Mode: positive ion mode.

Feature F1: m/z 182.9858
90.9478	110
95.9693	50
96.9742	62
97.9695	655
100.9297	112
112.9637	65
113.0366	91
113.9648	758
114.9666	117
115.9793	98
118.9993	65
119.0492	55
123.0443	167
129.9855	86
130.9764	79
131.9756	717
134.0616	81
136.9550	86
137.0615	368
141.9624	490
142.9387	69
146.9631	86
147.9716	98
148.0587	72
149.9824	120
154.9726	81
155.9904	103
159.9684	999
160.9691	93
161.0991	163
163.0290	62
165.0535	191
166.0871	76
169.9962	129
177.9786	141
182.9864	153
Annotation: Likely inorganic or metal-containing ion. Retention time: 1.0 min.

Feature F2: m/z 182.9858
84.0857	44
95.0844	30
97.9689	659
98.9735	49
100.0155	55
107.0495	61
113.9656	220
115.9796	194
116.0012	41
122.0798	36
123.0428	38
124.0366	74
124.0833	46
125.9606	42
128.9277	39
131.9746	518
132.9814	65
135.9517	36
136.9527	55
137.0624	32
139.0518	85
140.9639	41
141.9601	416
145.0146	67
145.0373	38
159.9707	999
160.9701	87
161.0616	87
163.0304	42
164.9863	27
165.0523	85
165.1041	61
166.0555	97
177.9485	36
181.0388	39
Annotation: Likely inorganic or metal-containing ion. Retention time: 1.0 min.

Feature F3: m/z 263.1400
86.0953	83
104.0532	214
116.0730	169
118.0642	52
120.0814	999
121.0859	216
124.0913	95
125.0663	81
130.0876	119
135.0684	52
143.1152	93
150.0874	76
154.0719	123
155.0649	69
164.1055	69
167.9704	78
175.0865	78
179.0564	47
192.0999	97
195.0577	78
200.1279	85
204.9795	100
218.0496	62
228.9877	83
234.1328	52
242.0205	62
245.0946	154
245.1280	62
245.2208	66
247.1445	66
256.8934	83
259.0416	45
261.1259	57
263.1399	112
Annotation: Main product ions: 175.0865 C10H11N2O+, 130.0876 C6H12NO2+, 120.0814 C8H10N+. Best ion formula, uncertain: C14H19N2O3+. Likely class: Carboxylic acids and derivatives. Retention time: 1.0 min.

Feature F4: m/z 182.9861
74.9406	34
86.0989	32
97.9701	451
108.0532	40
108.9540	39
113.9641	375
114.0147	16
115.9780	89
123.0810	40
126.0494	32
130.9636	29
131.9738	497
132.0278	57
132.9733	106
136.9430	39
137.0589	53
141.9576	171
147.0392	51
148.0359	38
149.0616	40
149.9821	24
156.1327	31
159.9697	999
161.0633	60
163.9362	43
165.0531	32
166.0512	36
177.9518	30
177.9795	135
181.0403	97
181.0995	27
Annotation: Likely inorganic or metal-containing ion. Retention time: 1.0 min.

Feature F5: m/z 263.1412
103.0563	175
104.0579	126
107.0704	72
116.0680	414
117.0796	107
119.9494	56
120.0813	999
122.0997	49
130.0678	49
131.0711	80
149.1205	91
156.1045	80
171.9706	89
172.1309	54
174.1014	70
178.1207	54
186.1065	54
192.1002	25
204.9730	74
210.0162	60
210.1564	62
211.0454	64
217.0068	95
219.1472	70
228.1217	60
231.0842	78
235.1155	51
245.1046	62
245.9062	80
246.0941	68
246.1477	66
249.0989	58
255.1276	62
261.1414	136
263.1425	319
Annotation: Low-mass fragments fit 131.0711 C6H11O3+, 120.0813 C8H10N+, 107.0704 C4H11O3+. Formula: undetermined. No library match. Retention time: 1.1 min.

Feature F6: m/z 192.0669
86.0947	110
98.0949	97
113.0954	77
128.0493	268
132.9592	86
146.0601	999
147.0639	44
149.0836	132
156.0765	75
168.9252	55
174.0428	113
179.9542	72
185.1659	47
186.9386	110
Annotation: C10H10NO3+; most likely C10H9NO3 as [M+H]+. No structure assigned. This scan alone may not settle the call. Retention time: 1.2 min.

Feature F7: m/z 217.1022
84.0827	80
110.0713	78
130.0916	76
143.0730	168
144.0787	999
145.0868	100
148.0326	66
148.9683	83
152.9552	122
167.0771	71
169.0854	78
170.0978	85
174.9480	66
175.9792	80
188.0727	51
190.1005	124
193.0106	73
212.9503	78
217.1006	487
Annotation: Formula: undetermined. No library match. Retention time: 1.2 min.

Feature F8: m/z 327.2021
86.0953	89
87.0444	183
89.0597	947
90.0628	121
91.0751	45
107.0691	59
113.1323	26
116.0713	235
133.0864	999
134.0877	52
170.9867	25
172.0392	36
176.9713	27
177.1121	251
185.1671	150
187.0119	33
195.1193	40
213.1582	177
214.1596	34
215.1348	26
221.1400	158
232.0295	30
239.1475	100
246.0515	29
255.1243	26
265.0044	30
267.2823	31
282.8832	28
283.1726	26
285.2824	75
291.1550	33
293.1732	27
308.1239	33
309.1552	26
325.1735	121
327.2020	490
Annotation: Tentatively heptaethylene glycol, OCCOCCOCCOCCOCCOCCOCCO (C14H30O8, [M+H]+). This scan alone may not settle the call. Retention time: 1.3 min.
Ranked candidates for C14H30O8 [M+H]+: heptaethylene glycol, OCCOCCOCCOCCOCCOCCOCCO 52%; not listed 48%

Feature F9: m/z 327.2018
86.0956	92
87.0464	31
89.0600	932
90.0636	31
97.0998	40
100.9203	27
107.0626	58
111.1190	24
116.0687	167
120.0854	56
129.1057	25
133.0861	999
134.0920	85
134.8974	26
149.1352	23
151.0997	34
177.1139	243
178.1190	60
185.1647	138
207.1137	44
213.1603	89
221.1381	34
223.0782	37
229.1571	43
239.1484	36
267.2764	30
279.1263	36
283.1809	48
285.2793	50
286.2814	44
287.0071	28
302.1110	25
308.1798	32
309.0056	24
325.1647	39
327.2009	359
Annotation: Tentatively heptaethylene glycol, OCCOCCOCCOCCOCCOCCOCCO (C14H30O8, [M+H]+). This scan alone may not settle the call. Retention time: 1.3 min.
Ranked candidates for C14H30O8 [M+H]+: heptaethylene glycol, OCCOCCOCCOCCOCCOCCOCCO 52%; not listed 48%

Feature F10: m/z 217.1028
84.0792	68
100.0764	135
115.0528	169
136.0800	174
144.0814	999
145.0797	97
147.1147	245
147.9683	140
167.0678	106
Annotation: Low-mass fragments fit 100.0764 C5H10NO+. Formula: undetermined. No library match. Retention time: 1.3 min.

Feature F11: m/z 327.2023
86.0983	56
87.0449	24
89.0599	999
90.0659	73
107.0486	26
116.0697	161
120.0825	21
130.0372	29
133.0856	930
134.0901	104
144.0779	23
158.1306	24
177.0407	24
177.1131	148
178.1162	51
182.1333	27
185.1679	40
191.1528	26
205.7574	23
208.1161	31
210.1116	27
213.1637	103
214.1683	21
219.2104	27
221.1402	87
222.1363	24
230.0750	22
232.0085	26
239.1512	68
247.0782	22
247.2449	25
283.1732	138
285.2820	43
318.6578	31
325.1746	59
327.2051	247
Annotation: Tentatively heptaethylene glycol, OCCOCCOCCOCCOCCOCCOCCO (C14H30O8, [M+H]+). This scan alone may not settle the call. Retention time: 1.3 min.
Ranked candidates for C14H30O8 [M+H]+: heptaethylene glycol, OCCOCCOCCOCCOCCOCCOCCO 52%; not listed 48%

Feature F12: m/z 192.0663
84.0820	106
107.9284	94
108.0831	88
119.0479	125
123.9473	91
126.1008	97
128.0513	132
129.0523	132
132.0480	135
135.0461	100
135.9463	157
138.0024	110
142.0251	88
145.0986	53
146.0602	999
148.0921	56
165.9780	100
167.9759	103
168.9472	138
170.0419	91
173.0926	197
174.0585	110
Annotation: Precursor loses CH2O2 to 146.0602, CH2O2 + H2O to 128.0513. C10H10NO3+; most likely C10H9NO3 as [M+H]+. No structure assigned. Retention time: 1.3 min.

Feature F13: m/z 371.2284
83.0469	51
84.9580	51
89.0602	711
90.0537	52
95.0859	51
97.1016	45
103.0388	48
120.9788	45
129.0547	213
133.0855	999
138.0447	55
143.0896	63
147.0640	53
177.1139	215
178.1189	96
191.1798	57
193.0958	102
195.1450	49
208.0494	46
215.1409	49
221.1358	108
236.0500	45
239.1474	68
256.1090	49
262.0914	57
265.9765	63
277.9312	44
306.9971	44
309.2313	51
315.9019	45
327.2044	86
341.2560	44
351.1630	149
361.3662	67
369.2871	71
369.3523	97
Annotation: Best ion formula, uncertain: C16H35O9+. This scan alone may not settle the call. Retention time: 1.3 min.

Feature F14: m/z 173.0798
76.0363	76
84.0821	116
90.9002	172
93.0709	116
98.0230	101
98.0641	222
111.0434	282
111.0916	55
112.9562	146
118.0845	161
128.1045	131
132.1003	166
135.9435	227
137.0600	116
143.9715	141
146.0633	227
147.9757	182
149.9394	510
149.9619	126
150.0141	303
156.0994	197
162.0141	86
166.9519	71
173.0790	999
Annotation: Precursor loses 2 H2O to 137.0600. Formula: undetermined. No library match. Retention time: 1.3 min.

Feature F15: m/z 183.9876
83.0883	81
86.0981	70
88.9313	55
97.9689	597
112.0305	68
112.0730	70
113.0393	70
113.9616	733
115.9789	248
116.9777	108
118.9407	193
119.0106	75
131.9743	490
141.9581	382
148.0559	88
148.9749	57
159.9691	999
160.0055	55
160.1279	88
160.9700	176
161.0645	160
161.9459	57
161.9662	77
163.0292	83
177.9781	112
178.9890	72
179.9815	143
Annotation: Likely inorganic or metal-containing ion. Retention time: 1.4 min.

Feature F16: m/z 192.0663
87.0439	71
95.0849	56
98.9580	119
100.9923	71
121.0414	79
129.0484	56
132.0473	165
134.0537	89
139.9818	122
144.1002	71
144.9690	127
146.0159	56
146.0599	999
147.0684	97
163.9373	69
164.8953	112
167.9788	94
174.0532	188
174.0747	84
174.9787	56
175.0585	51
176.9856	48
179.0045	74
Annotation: C10H10NO3+; most likely C10H9NO3 as [M+H]+. No structure assigned. Retention time: 1.4 min.
Ranked candidates for C10H9NO3 [M+H]+: (2-oxo-2,3-dihydro-1H-indol-3-yl)acetic acid, O=C(O)CC1C(O)=Nc2ccccc21 17%; not listed 83%

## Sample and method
Species: Homo sapiens
Mass spectrometer: maXis
Sample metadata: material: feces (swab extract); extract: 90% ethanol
Study: AMG 500 09202016
MassIVE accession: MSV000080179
